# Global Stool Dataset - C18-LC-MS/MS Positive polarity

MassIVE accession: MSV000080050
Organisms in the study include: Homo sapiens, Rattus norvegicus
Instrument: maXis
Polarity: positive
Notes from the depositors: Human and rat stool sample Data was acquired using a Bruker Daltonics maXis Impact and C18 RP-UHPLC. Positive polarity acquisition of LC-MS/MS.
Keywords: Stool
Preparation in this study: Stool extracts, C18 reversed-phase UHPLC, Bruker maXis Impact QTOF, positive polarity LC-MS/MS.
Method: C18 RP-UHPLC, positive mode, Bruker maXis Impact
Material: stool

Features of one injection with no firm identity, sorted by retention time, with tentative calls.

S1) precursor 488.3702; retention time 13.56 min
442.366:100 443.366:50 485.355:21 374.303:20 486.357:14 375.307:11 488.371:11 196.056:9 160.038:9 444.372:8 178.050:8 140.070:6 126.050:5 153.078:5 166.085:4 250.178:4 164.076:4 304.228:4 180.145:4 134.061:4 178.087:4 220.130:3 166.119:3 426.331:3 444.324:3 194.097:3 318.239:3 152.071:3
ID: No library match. No confident formula. Precursor loses CH2O2 to 442.366. Small ions: 140.070 C7H10NO2+.

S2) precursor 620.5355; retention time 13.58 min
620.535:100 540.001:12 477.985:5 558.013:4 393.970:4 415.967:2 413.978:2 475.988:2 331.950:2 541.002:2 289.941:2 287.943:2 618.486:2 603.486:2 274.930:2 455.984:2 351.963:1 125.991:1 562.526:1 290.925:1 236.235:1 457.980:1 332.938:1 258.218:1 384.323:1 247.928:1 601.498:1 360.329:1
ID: Likely inorganic or metal-containing ion. Confidence 0.80.

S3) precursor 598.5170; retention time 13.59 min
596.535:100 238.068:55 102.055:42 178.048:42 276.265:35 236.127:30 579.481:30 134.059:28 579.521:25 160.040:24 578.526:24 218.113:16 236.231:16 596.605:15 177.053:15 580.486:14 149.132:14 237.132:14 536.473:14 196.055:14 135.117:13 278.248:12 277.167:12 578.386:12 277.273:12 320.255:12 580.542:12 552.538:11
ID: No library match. No confident formula. Small ions: 149.132 C11H17+, 135.117 C10H15+, 102.055 C4H8NO2+.

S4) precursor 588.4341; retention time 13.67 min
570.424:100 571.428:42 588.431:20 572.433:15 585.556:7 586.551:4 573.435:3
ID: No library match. Ranked ion formulas (unconfirmed): C32H59N3NaO5+, score 0.12. Precursor loses H2O to 570.424.

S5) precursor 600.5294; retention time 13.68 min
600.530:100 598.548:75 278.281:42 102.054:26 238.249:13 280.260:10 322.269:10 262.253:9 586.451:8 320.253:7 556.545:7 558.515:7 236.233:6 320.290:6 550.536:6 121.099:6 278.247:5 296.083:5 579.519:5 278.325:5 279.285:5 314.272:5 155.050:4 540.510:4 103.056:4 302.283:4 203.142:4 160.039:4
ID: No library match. No confident formula. Small ions: 102.054 C4H8NO2+.

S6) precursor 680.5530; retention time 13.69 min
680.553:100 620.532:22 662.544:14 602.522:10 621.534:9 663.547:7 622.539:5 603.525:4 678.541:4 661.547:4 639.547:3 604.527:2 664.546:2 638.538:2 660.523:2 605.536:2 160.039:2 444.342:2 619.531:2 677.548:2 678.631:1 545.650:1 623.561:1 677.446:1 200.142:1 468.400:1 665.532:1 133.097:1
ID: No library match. No confident formula. Precursor loses H2O to 662.544, C2H4O2 to 620.532.

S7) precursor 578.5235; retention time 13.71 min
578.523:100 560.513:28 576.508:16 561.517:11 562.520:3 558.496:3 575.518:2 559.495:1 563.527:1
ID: Likely inorganic or metal-containing ion. Confidence 0.80.

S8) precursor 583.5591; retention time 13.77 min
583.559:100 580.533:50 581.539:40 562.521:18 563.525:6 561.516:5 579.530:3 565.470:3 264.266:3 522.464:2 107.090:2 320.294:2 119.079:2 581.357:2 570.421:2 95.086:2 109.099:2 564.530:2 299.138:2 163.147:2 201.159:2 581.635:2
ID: Likely inorganic or metal-containing ion. Confidence 0.80.

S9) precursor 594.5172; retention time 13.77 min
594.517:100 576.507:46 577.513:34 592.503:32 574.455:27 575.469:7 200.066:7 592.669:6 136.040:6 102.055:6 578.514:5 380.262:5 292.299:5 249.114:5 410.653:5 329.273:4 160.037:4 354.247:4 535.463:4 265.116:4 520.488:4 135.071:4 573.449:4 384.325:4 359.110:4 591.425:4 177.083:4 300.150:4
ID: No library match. No confident formula. Precursor loses H2O to 576.507. Small ions: 102.055 C4H8NO2+.

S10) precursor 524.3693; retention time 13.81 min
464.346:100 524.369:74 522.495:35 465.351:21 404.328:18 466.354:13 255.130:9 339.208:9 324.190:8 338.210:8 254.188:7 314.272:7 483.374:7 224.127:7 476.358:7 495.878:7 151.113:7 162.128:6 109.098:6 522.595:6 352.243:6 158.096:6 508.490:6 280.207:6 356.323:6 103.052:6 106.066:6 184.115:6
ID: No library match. No confident formula. Precursor loses C2H4O2 to 464.346. Small ions: 162.128 C11H16N+, 158.096 C11H12N+.

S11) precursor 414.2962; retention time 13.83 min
396.285:100[C26H38NO2+ (H2O lost)] 414.298:47[C26H40NO3+ precursor] 397.289:35 186.053:24 398.293:8 204.063:5 187.057:3 200.070:3 158.060:3
ID: Tentative composition C26H40NO3+. This scan alone may not settle the call. Confidence 0.54.

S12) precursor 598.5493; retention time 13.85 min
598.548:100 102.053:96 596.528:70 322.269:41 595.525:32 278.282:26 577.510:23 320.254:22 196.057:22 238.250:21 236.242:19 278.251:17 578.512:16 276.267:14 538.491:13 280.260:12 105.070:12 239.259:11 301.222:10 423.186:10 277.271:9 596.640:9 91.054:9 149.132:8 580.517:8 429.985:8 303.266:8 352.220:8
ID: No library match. No confident formula. Small ions: 149.132 C11H17+, 105.070 C8H9+, 102.053 C4H8NO2+, 91.054 C7H7+.

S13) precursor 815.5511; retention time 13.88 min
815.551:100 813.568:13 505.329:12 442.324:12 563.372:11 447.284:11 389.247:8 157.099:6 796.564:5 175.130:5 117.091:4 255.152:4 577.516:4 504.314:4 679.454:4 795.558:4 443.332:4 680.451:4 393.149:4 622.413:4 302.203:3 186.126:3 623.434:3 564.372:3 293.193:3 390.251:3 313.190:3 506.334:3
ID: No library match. No confident formula. Small ions: 117.091 C6H13O2+.

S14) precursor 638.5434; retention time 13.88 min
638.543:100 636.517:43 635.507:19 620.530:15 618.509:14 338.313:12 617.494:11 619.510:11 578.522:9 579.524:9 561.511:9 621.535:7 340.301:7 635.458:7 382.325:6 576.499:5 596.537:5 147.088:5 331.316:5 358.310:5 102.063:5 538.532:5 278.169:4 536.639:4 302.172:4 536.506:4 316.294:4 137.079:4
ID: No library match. No confident formula. Precursor loses H2O to 620.530, C2H4O2 to 578.522.

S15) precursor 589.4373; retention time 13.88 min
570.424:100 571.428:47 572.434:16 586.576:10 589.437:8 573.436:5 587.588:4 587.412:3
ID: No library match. Ranked ion formulas (unconfirmed): C31H61N2O8+, score 0.22.

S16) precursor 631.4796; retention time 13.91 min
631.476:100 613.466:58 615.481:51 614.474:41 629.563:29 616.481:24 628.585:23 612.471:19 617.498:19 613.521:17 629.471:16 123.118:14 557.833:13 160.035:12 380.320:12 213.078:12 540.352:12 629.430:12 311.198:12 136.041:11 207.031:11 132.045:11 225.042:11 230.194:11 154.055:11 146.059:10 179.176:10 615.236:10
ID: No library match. Ranked ion formulas (unconfirmed): C34H68N2O6P+, score 0.26. Precursor loses H2O to 613.466.

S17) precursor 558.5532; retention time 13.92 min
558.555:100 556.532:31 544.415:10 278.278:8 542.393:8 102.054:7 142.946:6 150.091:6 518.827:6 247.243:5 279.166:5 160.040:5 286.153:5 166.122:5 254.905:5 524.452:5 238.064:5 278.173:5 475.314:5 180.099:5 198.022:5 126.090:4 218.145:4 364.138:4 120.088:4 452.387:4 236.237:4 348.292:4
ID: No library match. No confident formula. Small ions: 150.091 C9H12NO+, 102.054 C4H8NO2+.

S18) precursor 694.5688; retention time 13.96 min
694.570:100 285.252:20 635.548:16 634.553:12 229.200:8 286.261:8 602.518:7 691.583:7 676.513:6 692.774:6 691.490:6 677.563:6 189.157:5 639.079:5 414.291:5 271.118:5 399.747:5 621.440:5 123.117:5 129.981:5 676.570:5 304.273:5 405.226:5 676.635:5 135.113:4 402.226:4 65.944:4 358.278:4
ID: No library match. No confident formula. Small ions: 123.117 C9H15+.

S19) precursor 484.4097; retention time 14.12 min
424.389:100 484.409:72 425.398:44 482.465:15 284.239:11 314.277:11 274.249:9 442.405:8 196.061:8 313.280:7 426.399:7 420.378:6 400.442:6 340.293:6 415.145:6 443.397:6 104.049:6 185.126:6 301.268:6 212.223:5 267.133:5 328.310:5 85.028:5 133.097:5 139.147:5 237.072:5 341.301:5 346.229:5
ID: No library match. No confident formula. Precursor loses C2H4O2 to 424.389. Small ions: 139.147 C10H19+, 104.049 C7H6N+, 85.028 C4H5O2+.
